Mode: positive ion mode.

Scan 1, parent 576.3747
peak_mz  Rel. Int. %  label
125.096  100
227.128  72  C12H19O4+
109.101  62  C8H13+
97.101  61  C7H13+
189.111  58  C9H17O4+
541.337  42  C29H49O9+
245.138  36  C12H21O5+
83.086  30  C6H11+
107.085  30  C8H11+
81.070  27  C6H9+
399.237  26  C21H35O7+
369.226  24  C20H33O6+
95.085  24  C7H11+
153.091  22  C9H13O2+
135.080  19
121.101  17
93.070  17  C7H9+
171.101  16  C9H15O3+
Result: Tentative composition C29H54NO10+. RT = 330 s

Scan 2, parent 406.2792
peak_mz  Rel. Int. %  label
371.242  100  C20H35O6+
227.127  56
125.096  46
201.148  39  C11H21O3+
189.112  36  C9H17O4+
97.101  34  C7H13+
245.139  25  C12H21O5+
127.112  21  C8H15O+
109.101  9  C8H13+
107.085  8  C8H11+
83.085  8  C6H11+
171.101  7  C9H15O3+
81.070  7  C6H9+
135.080  6
123.080  4
178.936  4
153.092  4
95.085  4
Result: Tentative composition C20H40NO7+. RT = 332 s

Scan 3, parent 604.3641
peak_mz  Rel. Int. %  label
227.128  100  C12H19O4+
125.096  76
189.112  72  C9H17O4+
97.101  49  C7H13+
399.237  39  C21H35O7+
109.101  34  C8H13+
397.223  23  C21H33O7+
107.086  22  C8H11+
569.333  16  C30H49O10+
83.086  15  C6H11+
415.232  14  C21H35O8+
171.101  14  C9H15O3+
153.091  13  C9H13O2+
245.138  13  C12H21O5+
81.070  13  C6H9+
381.226  12  C21H33O6+
173.117  11  C9H17O3+
95.085  11  C7H11+
Result: Tentative composition C30H54NO11+. RT = 333 s

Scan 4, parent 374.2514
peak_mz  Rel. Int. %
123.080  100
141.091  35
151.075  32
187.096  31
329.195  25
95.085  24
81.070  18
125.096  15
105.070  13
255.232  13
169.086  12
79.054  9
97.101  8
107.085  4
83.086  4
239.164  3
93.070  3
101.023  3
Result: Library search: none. Tentative formulas, best first: C19H36NO6+ (score 0.65, explains 100%). Assuming C19H36NO6+: main product ions: 329.195 C17H29O6+, 255.232 C16H31O2+, 187.096 C9H15O4+, 169.086 C9H13O3+, 151.075 C9H11O2+, 141.091 C8H13O2+, 105.070 C8H9+, 97.101 C7H13+, 95.085 C7H11+, 81.070 C6H9+, 79.054 C6H7+. RT = 334 s

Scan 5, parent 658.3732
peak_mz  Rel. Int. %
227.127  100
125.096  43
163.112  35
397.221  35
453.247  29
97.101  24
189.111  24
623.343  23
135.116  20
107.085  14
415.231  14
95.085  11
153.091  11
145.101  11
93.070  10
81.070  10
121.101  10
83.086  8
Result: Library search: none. Formula: undetermined. Fragments with one fitting formula: 163.112 C11H15O+, 153.091 C9H13O2+, 145.101 C11H13+, 135.116 C10H15+, 107.085 C8H11+, 97.101 C7H13+, 95.085 C7H11+, 93.070 C7H9+, 83.086 C6H11+, 81.070 C6H9+. RT = 334 s

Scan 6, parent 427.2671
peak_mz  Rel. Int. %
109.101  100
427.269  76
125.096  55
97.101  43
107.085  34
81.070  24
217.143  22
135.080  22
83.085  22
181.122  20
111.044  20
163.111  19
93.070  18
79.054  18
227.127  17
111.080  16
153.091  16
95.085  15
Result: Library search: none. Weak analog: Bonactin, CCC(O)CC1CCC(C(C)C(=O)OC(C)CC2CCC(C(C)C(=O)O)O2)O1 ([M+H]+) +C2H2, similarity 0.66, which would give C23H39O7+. Tentative formulas, best first: C23H39O7+ (score 0.78, explains 100%). Assuming C23H39O7+: fragment formulas: 227.127 C12H19O4+, 217.143 C11H21O4+, 181.122 C11H17O2+, 163.111 C11H15O+, 153.091 C9H13O2+, 111.080 C7H11O+, 111.044 C6H7O2+, 109.101 C8H13+, 107.085 C8H11+, 97.101 C7H13+, 95.085 C7H11+, 93.070 C7H9+, 83.085 C6H11+, 81.070 C6H9+, 79.054 C6H7+. RT = 335 s

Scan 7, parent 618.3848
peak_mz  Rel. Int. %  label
227.128  100  C12H19O4+
125.096  62
413.253  53  C22H37O7+
189.112  49  C9H17O4+
583.348  36  C31H51O10+
397.221  36  C21H33O7+
97.101  34  C7H13+
123.116  24  C9H15+
415.231  20  C21H35O8+
83.085  16  C6H11+
171.101  16  C9H15O3+
187.133  14  C10H19O3+
81.070  13  C6H9+
133.101  13  C10H13+
107.086  12  C8H11+
245.138  10  C12H21O5+
93.070  10  C7H9+
153.091  10  C9H13O2+
Result: Tentative composition C31H56NO11+. RT = 335 s

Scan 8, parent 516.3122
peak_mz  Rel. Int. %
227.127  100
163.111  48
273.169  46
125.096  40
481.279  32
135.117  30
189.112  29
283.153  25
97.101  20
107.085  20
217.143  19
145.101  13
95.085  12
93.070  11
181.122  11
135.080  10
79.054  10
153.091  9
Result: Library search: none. Formula: undetermined. Fragments with one fitting formula: 163.111 C11H15O+, 153.091 C9H13O2+, 145.101 C11H13+, 135.117 C10H15+, 107.085 C8H11+, 97.101 C7H13+, 95.085 C7H11+, 93.070 C7H9+, 79.054 C6H7+. RT = 336 s

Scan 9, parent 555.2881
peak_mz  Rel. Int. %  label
155.010  100  C3H8O5P+
313.273  84  C19H37O3+
98.984  34  H4O4P+
95.085  19  C7H11+
81.070  14  C6H9+
83.086  10  C6H11+
109.101  10  C8H13+
85.101  10  C6H13+
239.237  9  C16H31O+
97.101  7  C7H13+
109.028  7  C6H5O2+
123.116  6  C9H15+
393.240  5  C19H38O6P+
401.287  5
93.070  5  C7H9+
121.101  4
107.085  4  C8H11+
125.096  4
Result: Probably LPI 16:0, C25H49O12P, as [M+H-H2O]+. RT = 337 s

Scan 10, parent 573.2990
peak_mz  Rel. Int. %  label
313.273  100  C19H37O3+
155.010  25  C3H8O5P+
95.085  17  C7H11+
98.984  13  H4O4P+
81.070  12  C6H9+
85.101  11  C6H13+
109.101  11  C8H13+
97.101  8  C7H13+
83.086  8  C6H11+
121.101  6
125.096  5
239.237  5  C16H31O+
93.070  4  C7H9+
163.111  4  C11H15O+
227.127  4
314.293  3
83.049  3
275.767  3
Result: Tentative composition C25H50O12P+. A better scan would help confirm this. RT = 337 s

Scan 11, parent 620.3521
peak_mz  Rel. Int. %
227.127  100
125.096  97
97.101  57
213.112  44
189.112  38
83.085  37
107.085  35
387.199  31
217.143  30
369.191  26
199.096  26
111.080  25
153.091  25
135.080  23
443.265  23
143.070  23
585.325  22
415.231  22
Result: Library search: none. Tentative formulas, best first: C32H50N3O9+ (score 0.10, explains 96%). Fragments with one fitting formula: 143.070 C7H11O3+, 111.080 C7H11O+, 107.085 C8H11+, 97.101 C7H13+, 83.085 C6H11+. RT = 339 s

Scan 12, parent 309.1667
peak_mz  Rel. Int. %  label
309.168  100  precursor
193.142  24
95.085  20  C7H11+
291.195  18
81.070  17  C6H9+
193.122  14  C12H17O2+
151.111  13  C10H15O+
192.138  12
93.070  12  C7H9+
107.085  12  C8H11+
99.080  12  C6H11O+
119.086  11  C9H11+
109.065  10  C7H9O+
123.080  10
133.101  10  C10H13+
105.070  9  C8H9+
125.096  9
121.101  9
Result: Composition C15H26NaO5+; not identified further. Another ion of the same compound would help confirm this. RT = 340 s

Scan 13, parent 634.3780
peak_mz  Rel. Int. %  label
227.127  100  C12H19O4+
125.096  84
213.112  74  C11H17O4+
383.206  55  C20H31O7+
189.112  53  C9H17O4+
97.101  49  C7H13+
429.247  44  C22H37O8+
599.341  42  C31H51O11+
83.085  40  C6H11+
443.263  39  C23H39O8+
401.216  38  C20H33O8+
175.096  35  C8H15O4+
217.143  27  C11H21O4+
111.080  25  C7H11O+
153.091  24  C9H13O2+
157.086  22  C8H13O3+
107.085  20  C8H11+
171.101  18  C9H15O3+
Result: Likely formula C31H52O12 ([M+NH4]+, ion C31H56NO12+). RT = 348 s

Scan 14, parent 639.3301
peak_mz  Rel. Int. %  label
639.332  100  precursor
239.125  22  C11H20NaO4+
465.246  12
125.096  11
451.229  11  C22H36NaO8+
423.197  11  C20H32NaO8+
211.094  9  C9H16NaO4+
97.101  8  C7H13+
197.078  7  C8H14NaO4+
227.128  7  C12H19O4+
213.112  7  C11H17O4+
83.086  6  C6H11+
184.073  6  C9H12O4+•
107.085  4  C8H11+
189.111  3  C9H17O4+
111.080  3  C7H11O+
95.085  3  C7H11+
175.096  3  C8H15O4+
Result: Likely formula C31H52O12 ([M+Na]+, ion C31H52NaO12+). Another ion of the same compound would help confirm this. RT = 349 s

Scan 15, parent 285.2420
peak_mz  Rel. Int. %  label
211.205  100  C14H27O+
95.085  97  C7H11+
81.070  71  C6H9+
203.179  49  C15H23+
109.101  40  C8H13+
221.190  28  C15H25O+
83.086  22  C6H11+
133.101  22  C10H13+
97.101  20  C7H13+
239.200  19  C15H27O2+
121.101  19
147.117  18  C11H15+
123.117  18  C9H15+
253.086  16
93.070  13  C7H9+
137.132  12  C10H17+
119.085  11  C9H11+
107.085  10  C8H11+
Result: Likely formula C17H32O3 ([M+H]+, ion C17H33O3+). RT = 351 s

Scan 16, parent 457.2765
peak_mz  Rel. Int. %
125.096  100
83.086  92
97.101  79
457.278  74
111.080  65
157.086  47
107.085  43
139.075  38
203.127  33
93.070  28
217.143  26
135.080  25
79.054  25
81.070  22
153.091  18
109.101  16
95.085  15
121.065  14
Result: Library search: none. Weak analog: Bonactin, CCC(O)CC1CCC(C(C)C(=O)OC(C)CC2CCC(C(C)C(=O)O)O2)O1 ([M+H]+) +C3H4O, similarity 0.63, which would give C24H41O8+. Tentative formulas, best first: C24H41O8+ (score 0.23, explains 100%); C22H42NaO8+ (score 0.09, explains 100%). Fragments with one fitting formula: 157.086 C8H13O3+, 121.065 C8H9O+, 109.101 C8H13+, 107.085 C8H11+, 97.101 C7H13+, 95.085 C7H11+, 93.070 C7H9+, 83.086 C6H11+, 81.070 C6H9+, 79.054 C6H7+. RT = 354 s

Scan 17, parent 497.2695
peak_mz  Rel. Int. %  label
497.270  100  precursor
239.125  13  C11H20NaO4+
295.151  13  C14H24NaO5+
281.136  12  C13H22NaO5+
225.109  12  C10H18NaO4+
125.096  7
97.101  6  C7H13+
81.070  4  C6H9+
95.085  4  C7H11+
83.085  4  C6H11+
111.080  3  C7H11O+
157.085  3  C8H13O3+
107.085  3  C8H11+
139.075  2  C8H11O2+
109.101  2  C8H13+
79.054  2  C6H7+
135.080  2
135.117  2  C10H15+
Result: Likely formula C24H42O9 ([M+Na]+, ion C24H42NaO9+). RT = 354 s

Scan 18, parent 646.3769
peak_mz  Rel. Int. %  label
227.127  100  C12H19O4+
123.080  81
125.096  75
413.217  51  C21H33O8+
97.101  45  C7H13+
189.112  42  C9H17O4+
153.091  41  C9H13O2+
441.248  40  C23H37O8+
611.341  31  C32H51O11+
95.085  28  C7H11+
107.085  23  C8H11+
81.070  23  C6H9+
187.096  20  C9H15O4+
217.143  20  C11H21O4+
135.080  18
141.091  17  C8H13O2+
79.054  17  C6H7+
171.101  16  C9H15O3+
Result: Likely formula C32H52O12 ([M+NH4]+, ion C32H56NO12+). RT = 355 s

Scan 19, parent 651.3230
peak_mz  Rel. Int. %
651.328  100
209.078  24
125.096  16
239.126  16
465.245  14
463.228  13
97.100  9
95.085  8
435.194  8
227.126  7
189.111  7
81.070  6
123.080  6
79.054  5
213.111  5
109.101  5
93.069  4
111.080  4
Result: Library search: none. Formula: undetermined. Fragments with one fitting formula: 109.101 C8H13+, 97.100 C7H13+, 95.085 C7H11+, 93.069 C7H9+, 81.070 C6H9+, 79.054 C6H7+. RT = 355 s

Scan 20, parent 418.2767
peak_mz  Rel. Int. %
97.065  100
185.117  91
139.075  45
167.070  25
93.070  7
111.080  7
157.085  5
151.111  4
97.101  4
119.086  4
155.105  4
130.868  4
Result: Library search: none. Tentative formulas, best first: C19H41NNaO7+ (score 0.41, explains 92%). Fragments with one fitting formula: 111.080 C7H11O+, 97.065 C6H9O+, 93.070 C7H9+. RT = 356 s

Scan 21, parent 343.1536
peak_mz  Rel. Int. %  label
121.101  100
315.216  79
95.085  70  C7H11+
297.205  53
81.070  51  C6H9+
233.190  50
139.111  47  C9H15O+
251.200  46
205.194  39
107.085  36  C8H11+
93.070  36  C7H9+
113.096  34  C7H13O+
135.117  31  C10H15+
109.101  31  C8H13+
215.179  27
279.195  27
79.054  26  C6H7+
149.096  22  C10H13O+
Result: Tentative composition C20H23O5+. A better scan would help confirm this. RT = 356 s

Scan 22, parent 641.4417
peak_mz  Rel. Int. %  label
623.430  100  C39H59O6+
137.132  87  C10H17+
95.085  77  C7H11+
435.324  43  C30H43O2+
81.070  39  C6H9+
107.085  38  C8H11+
605.419  36  C39H57O5+
109.101  35  C8H13+
229.158  26  C16H21O+
281.190  26  C20H25O+
241.158  25  C17H21O+
155.143  25  C10H19O+
173.096  20  C12H13O+
121.101  20
225.127  19  C16H17O+
105.070  18  C8H9+
119.085  17  C9H11+
83.085  16  C6H11+
Result: Tentative composition C39H61O7+. Another ion of the same compound would help confirm this. RT = 357 s

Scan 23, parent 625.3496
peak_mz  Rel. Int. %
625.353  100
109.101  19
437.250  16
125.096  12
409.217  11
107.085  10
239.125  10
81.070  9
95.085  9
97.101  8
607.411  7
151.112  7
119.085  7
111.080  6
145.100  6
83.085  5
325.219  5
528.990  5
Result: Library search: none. Formula: undetermined. Fragments with one fitting formula: 151.112 C10H15O+, 145.100 C11H13+, 119.085 C9H11+, 111.080 C7H11O+, 109.101 C8H13+, 107.085 C8H11+, 97.101 C7H13+, 95.085 C7H11+, 83.085 C6H11+, 81.070 C6H9+. RT = 358 s

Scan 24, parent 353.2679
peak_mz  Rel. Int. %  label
183.138  100  C11H19O2+
95.085  92  C7H11+
81.070  74  C6H9+
109.101  49  C8H13+
169.158  47  C11H21O+
353.268  45  precursor
121.101  43
251.236  40  C17H31O+
93.070  35  C7H9+
135.117  33  C10H15+
79.054  26  C6H7+
83.085  23  C6H11+
97.101  22  C7H13+
107.085  22  C8H11+
141.128  19  C9H17O+
119.085  15  C9H11+
123.080  15
123.117  15  C9H15+
Result: Tentatively the lipid MG 18:2;O (C21H38O5, [M+H-H2O]+). RT = 358 s

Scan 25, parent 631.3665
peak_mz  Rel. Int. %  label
125.096  100
227.127  95  C12H19O4+
97.101  73  C7H13+
189.112  70  C9H17O4+
397.221  43  C21H33O7+
443.263  41  C23H39O8+
415.232  27  C21H35O8+
153.091  26  C9H13O2+
107.085  23  C8H11+
217.143  21  C11H21O4+
135.080  21
613.357  19  C32H53O11+
171.102  15  C9H15O3+
83.085  14  C6H11+
79.054  13  C6H7+
245.137  12  C12H21O5+
81.070  10  C6H9+
93.070  9  C7H9+
Result: Likely formula C32H54O12 ([M+H]+, ion C32H55O12+). RT = 360 s

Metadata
Source given for the study: Homo sapiens
Acquired on: Q Exactive
Study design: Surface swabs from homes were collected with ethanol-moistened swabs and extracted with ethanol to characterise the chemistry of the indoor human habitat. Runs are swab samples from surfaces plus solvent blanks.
Extract: ethanol
Setting: house
Material: surface swab
Title: Homechem LCMS data
